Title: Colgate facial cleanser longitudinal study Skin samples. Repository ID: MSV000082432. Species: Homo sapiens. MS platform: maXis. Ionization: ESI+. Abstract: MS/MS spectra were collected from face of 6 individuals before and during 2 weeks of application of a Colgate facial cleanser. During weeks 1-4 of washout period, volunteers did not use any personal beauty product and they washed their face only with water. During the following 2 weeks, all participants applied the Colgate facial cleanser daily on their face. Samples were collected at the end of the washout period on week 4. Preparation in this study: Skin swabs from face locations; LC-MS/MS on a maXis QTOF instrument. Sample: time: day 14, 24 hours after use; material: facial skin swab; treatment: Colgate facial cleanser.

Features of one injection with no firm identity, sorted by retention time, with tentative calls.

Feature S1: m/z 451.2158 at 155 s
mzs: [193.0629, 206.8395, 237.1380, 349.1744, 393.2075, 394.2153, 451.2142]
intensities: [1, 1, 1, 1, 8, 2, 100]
label: [null, null, null, null, "C16H34NaO9+ loss of C2H2O2", null, "precursor"]
Tentative composition C18H36NaO11+. Another ion of the same compound would help confirm this. Confidence 0.88.

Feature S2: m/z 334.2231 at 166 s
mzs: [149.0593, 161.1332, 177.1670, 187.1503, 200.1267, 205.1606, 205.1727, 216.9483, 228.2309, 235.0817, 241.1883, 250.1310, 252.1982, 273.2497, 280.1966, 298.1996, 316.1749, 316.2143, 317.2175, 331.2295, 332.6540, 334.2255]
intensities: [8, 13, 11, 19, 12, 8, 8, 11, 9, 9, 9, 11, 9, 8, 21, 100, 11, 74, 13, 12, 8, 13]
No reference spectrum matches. Ranked ion formulas (unconfirmed): C16H32NO6+, score 0.85. If right, neutral C16H31NO6, [M+H]+. Assuming C16H32NO6+: assigned ions: 316.2143 C16H30NO5+, 298.1996 C16H28NO4+, 252.1982 C15H26NO2+, 250.1310 C10H20NO6+, 228.2309 C14H30NO+, 205.1606 C14H21O+, 161.1332 C12H17+, 149.0593 C9H9O2+. Losses from the precursor: H2O to 316.2143.

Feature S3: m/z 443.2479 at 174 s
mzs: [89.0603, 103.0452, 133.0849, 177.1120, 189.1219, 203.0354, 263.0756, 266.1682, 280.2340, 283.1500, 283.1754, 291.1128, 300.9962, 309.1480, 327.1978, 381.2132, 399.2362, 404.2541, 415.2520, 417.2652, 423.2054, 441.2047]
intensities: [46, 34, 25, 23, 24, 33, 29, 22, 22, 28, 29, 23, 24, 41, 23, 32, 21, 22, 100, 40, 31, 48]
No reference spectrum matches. No formula scored well. Losses from the precursor: CO to 415.2520. Low-mass fragments fit 89.0603 C4H9O2+. Commonly read as 89.0603 (polyethylene glycol unit), though other structures fit.

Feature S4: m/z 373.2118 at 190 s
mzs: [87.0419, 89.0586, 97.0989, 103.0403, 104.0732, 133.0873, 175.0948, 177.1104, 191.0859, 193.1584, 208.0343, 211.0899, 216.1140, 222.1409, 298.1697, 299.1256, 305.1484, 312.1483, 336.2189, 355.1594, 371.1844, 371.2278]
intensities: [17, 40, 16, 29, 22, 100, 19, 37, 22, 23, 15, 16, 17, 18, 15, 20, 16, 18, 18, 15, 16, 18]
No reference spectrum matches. No formula scored well. Losses from the precursor: C5H8 to 305.1484. Low-mass fragments fit 89.0586 C4H9O2+. Commonly read as 89.0586 (polyethylene glycol unit), though other structures fit.

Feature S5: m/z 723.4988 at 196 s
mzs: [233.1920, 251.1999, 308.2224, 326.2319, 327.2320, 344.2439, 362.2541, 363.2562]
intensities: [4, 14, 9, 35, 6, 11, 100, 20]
label: ["C16H25O+", "C16H27O2+", "C18H30NO3+", "C18H32NO4+", "C22H31O2+", "C18H34NO5+", "C18H36NO6+", null]
C36H71N2O12+; most likely C18H35NO6 as [2M+H]+. No structure assigned. Another ion of the same compound would help confirm this. Confidence 0.76.

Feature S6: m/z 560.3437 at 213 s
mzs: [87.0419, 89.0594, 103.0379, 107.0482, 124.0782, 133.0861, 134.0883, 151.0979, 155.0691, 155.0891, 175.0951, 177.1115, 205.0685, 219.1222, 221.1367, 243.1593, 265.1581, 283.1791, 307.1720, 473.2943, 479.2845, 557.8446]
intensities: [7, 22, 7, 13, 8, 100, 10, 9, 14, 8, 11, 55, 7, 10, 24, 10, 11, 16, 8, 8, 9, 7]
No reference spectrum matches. No formula scored well. Low-mass fragments fit 103.0379 C4H7O3+, 89.0594 C4H9O2+. Commonly read as 89.0594 (polyethylene glycol unit), though other structures fit.

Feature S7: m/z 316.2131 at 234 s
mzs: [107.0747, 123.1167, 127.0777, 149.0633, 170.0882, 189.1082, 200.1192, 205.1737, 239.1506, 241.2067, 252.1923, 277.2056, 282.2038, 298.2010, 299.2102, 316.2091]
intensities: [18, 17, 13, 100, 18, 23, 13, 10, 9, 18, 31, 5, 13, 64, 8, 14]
Ion formula C16H30NO5+; adduct and structure open. A better scan would help confirm this. Much of the strong signal is not assigned to this ion.

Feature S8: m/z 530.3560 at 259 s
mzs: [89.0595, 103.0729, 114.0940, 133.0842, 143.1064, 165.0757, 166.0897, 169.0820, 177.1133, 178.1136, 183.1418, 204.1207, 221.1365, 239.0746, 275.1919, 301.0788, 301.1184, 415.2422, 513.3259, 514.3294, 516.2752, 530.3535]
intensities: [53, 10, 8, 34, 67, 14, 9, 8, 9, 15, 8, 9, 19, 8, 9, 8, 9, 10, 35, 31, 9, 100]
Tentative composition C24H52NO11+. A better scan would help confirm this.

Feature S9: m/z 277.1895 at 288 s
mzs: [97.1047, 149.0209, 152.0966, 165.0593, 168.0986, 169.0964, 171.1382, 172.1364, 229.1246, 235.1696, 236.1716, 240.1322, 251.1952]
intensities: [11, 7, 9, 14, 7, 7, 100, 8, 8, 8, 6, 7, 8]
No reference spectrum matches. Ranked ion formulas (unconfirmed): C16H25N2O2+, score 0.10.

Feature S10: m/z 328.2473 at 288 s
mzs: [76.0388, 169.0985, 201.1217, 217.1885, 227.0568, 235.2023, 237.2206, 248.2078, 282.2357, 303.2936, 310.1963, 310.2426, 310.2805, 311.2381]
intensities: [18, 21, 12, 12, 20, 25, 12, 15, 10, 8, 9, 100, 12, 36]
Tentative composition C18H34NO4+. Much of the strong signal is not assigned to this ion.

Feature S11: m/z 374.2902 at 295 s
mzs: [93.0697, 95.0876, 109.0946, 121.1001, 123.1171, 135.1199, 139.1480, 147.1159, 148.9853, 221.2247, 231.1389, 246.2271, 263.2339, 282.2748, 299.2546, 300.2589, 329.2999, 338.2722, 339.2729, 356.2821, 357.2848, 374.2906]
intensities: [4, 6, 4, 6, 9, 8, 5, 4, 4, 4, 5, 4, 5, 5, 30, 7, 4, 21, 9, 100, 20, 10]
label: ["C7H9+", null, null, "C9H13+", "C9H15+", null, "C10H19+", "C11H15+", null, null, null, null, null, null, null, null, null, "C20H36NO3+ loss of 2 H2O", null, "C20H38NO4+ loss of H2O", null, "precursor"]
C20H40NO5+; most likely C20H39NO5 as [M+H]+. No structure assigned. Confidence 0.80.

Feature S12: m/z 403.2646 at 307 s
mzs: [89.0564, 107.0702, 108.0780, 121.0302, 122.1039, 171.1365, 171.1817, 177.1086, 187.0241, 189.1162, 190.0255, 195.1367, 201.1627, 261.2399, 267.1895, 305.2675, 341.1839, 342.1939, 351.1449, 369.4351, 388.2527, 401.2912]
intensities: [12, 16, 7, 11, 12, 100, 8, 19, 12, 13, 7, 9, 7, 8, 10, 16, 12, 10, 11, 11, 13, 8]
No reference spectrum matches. No formula scored well. Low-mass fragments fit 107.0702 C4H11O3+.

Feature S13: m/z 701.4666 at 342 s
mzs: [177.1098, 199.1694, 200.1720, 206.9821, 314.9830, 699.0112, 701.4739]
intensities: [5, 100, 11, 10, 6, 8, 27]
label: [null, "C12H23O2+", null, null, null, null, "precursor"]
Tentative composition C34H69O14+. Confidence 0.70.
Possible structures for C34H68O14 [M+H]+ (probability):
CCCCCCCCCC(=O)OCCOCCOCCOCCOCCOCCOCCOCCOCCOCCOCCOCCO, p=32%
none of these, p=68%

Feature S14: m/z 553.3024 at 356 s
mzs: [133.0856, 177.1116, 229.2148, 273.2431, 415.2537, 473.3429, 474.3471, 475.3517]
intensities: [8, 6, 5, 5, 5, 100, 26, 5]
label: ["C6H13O3+", "C8H17O4+", "C14H29O2+", "C16H33O3+", null, "C24H50NaO7+ loss of SO3", null, null]
[M+Na]+ of C24H50O10S; a weak lead is CCCCCCCCCCCCOCCOCCOCCOCCOCCOCCOS(=O)(=O)O or something close to it. Class: Organic sulfuric acids and derivatives. Confidence 0.65.
Possible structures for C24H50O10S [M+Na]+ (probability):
CCCCCCCCCCCCOCCOCCOCCOCCOCCOCCOS(=O)(=O)O, p=65%
none of these, p=35%

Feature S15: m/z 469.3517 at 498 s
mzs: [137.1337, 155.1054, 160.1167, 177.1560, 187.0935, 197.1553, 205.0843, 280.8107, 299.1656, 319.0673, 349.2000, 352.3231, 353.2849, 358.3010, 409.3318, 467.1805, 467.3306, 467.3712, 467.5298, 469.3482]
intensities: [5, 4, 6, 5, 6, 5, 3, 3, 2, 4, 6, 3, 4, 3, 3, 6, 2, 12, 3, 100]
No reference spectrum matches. No formula scored well. Losses from the precursor: C2H4O2 to 409.3318. Low-mass fragments fit 137.1337 C10H17+.

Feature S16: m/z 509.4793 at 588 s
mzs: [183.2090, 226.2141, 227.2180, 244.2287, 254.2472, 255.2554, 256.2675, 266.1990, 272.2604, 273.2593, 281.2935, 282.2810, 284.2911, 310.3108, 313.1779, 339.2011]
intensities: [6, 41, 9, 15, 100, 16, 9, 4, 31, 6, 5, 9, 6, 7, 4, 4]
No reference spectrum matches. Ranked ion formulas (unconfirmed): C30H61N4O2+, score 0.09.
